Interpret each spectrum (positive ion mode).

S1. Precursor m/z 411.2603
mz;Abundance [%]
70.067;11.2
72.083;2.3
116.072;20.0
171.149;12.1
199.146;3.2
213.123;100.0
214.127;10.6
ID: Ion formula C20H35N4O5+; adduct and structure open. This scan alone may not settle the call. Eluted at 2.1 min.

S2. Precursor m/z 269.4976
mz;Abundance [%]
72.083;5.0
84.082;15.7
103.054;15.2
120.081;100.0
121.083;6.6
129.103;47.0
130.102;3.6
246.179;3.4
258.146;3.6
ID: Formula: undetermined. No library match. Eluted at 2.2 min.

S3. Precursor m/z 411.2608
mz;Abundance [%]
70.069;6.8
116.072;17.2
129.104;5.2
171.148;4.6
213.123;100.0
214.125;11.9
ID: Likely CC(C)C(N)C(=O)NC(C(=O)N1CCCC1C(=O)N1CCCC1C(=O)O)C(C)C or a close isomer (C20H34N4O5, [M+H]+). Class: Polypeptides. This scan alone may not settle the call. (p = 0.71). Eluted at 2.6 min.
Structure candidates for C20H34N4O5 [M+H]+, most likely first: CC(C)C(N)C(=O)NC(C(=O)N1CCCC1C(=O)N1CCCC1C(=O)O)C(C)C (0.71) | something else (0.29)
Fragment ions: m/z 213.123 C10H17N2O3+ (C10H18N2O2 lost)

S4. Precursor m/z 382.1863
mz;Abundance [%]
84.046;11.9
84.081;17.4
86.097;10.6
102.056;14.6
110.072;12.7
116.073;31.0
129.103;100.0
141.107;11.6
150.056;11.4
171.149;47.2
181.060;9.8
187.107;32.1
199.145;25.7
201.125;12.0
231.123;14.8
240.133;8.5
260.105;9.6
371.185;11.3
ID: By mass alone: 86.097 C5H12N+, 84.081 C5H10N+. Commonly read as 84.081 (lysine or pipecolate immonium), though other structures fit. Formula: undetermined. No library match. Eluted at 1.9 min.

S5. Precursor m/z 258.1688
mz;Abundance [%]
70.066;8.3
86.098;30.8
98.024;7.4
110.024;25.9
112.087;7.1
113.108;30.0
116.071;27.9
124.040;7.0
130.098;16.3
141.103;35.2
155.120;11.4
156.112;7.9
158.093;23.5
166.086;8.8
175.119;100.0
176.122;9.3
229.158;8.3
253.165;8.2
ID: Ion formula probably C13H24NO4+. The call may need more than this one scan. Eluted at 2.0 min.

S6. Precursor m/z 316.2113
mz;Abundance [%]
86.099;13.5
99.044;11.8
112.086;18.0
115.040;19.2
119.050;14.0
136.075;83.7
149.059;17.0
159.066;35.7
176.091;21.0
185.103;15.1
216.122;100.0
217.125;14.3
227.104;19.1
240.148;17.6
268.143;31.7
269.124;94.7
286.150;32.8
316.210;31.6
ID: Ion formula probably C16H30NO5+. This scan alone may not settle the call. Eluted at 1.7 min.

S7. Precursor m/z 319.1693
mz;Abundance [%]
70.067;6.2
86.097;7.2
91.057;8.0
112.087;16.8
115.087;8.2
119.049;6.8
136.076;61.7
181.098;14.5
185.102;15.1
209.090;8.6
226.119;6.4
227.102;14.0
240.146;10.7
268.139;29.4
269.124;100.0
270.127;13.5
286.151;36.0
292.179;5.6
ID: By mass alone: 115.087 C5H11N2O+, 86.097 C5H12N+. Formula: undetermined. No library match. Eluted at 1.7 min.

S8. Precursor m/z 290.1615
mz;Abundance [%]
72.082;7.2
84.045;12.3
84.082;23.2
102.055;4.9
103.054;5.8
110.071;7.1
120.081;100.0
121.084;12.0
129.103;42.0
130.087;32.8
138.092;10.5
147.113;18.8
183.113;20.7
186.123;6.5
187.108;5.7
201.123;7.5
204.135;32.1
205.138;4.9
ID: By mass alone: 130.087 C6H12NO2+, 120.081 C8H10N+, 110.071 C5H8N3+, 84.082 C5H10N+, 84.045 C4H6NO+. Commonly read as 120.081 (phenylalanine immonium), 84.082 (lysine or pipecolate immonium), though other structures fit. Candidate ion formulas, none certain: C14H20N5O2+, score 0.23. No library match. Eluted at 1.5 min.

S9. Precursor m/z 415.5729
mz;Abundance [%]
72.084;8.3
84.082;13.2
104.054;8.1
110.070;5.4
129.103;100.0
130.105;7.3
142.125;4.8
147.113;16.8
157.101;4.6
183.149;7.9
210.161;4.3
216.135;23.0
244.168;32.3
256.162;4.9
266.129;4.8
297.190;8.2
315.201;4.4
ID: By mass alone: 147.113 C6H15N2O2+, 129.103 C6H13N2O+, 84.082 C5H10N+. Formula: undetermined. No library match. Eluted at 1.7 min.

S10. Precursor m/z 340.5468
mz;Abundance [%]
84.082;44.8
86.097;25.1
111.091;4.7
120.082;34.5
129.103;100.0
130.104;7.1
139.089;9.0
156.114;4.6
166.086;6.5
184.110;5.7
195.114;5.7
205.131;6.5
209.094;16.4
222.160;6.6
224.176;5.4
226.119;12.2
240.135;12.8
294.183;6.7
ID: By mass alone: 129.103 C6H13N2O+, 120.082 C8H10N+, 86.097 C5H12N+, 84.082 C5H10N+. Commonly read as 120.082 (phenylalanine immonium), 86.097 (leucine or isoleucine immonium), 84.082 (lysine or pipecolate immonium), though other structures fit. Formula: undetermined. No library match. Eluted at 2.2 min.

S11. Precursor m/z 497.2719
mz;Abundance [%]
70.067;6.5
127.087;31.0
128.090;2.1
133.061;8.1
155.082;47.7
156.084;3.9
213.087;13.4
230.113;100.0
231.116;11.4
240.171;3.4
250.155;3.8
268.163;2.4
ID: Tentatively CCC(C)C(NC(=O)C1CCCN1C(=O)CN)C(=O)N1CCCC1C(=O)NC(CC(N)=O)C(=O)O or a related isomer (C22H36N6O7, [M+H]+). Class: Polypeptides. (p = 0.52). Eluted at 2.6 min.
Structure candidates for C22H36N6O7 [M+H]+, most likely first: CCC(C)C(NC(=O)C1CCCN1C(=O)CN)C(=O)N1CCCC1C(=O)NC(CC(N)=O)C(=O)O (0.30) | CC(C)CC(NC(=O)C1CCCN1C(=O)CN)C(=O)N1CCCC1C(=O)NC(CC(N)=O)C(=O)O (in silico) (0.10) | something else (0.60)
Fragment ions: m/z 127.087 C6H11N2O+ | m/z 133.061 C4H9N2O3+ | m/z 155.082 C7H11N2O2+ | m/z 213.087 C9H13N2O4+

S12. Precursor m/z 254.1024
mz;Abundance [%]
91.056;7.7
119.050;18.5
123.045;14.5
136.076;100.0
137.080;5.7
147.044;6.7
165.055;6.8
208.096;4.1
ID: [M+H]+ of C12H15NO5; best candidate, uncertain: N-Lactoyl-tyrosine (N-Lac-Tyr), CC(O)C(=O)NC(Cc1ccc(O)cc1)C(=O)O. Class: Carboxylic acids and derivatives. (p = 0.67). Eluted at 1.8 min.
Structure candidates for C12H15NO5 [M+H]+, most likely first: N-Lactoyl-tyrosine (N-Lac-Tyr), CC(O)C(=O)NC(Cc1ccc(O)cc1)C(=O)O (0.67) | something else (0.33)
Fragment ions: m/z 119.050 C8H7O+ (C4H9NO4 lost) | m/z 123.045 C7H7O2+ (C5H9NO3 lost) | m/z 136.076 C8H10NO+ (C4H6O4 lost) | m/z 147.044 C9H7O2+ (C3H9NO3 lost) | m/z 165.055 C9H9O3+ (C3H7NO2 lost)

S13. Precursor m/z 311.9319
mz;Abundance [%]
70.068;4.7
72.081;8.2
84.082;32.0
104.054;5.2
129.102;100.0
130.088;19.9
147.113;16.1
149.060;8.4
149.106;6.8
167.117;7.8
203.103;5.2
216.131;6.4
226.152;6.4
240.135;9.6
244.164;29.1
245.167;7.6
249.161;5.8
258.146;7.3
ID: By mass alone: 84.082 C5H10N+, 72.081 C4H10N+. Commonly read as 84.082 (lysine or pipecolate immonium), though other structures fit. Formula: undetermined. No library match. Eluted at 1.7 min.

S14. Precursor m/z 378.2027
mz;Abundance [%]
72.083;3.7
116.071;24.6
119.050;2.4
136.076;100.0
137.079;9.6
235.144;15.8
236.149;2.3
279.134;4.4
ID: Likely Tyr-Val-Pro, CC(C)C(NC(=O)C(N)Cc1ccc(O)cc1)C(=O)N1CCCC1C(=O)O or a close isomer (C19H27N3O5, [M+H]+). Class: Carboxylic acids and derivatives. (p = 0.79). Eluted at 1.7 min.
Structure candidates for C19H27N3O5 [M+H]+, most likely first: Tyr-Val-Pro, CC(C)C(NC(=O)C(N)Cc1ccc(O)cc1)C(=O)N1CCCC1C(=O)O (0.79) | something else (0.21)
Fragment ions: m/z 116.071 C5H10NO2+ | m/z 136.076 C8H10NO+ | m/z 279.134 C14H19N2O4+ (C5H9NO lost)

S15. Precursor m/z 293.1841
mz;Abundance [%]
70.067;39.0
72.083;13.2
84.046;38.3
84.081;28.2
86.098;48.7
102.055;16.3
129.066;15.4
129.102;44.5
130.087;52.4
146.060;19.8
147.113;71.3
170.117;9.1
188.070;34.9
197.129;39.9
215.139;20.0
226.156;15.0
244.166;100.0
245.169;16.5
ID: By mass alone: 147.113 C6H15N2O2+, 130.087 C6H12NO2+, 129.066 C5H9N2O2+, 102.055 C4H8NO2+, 84.081 C5H10N+. Commonly read as 84.081 (lysine or pipecolate immonium), though other structures fit. Formula: undetermined. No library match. Eluted at 1.5 min.

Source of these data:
Source given for the study: food metagenome
MS platform: maXis
This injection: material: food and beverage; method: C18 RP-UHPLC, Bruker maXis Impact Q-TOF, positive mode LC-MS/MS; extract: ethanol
Title: Global Foodomics dataset 3500
Keywords: food
Repository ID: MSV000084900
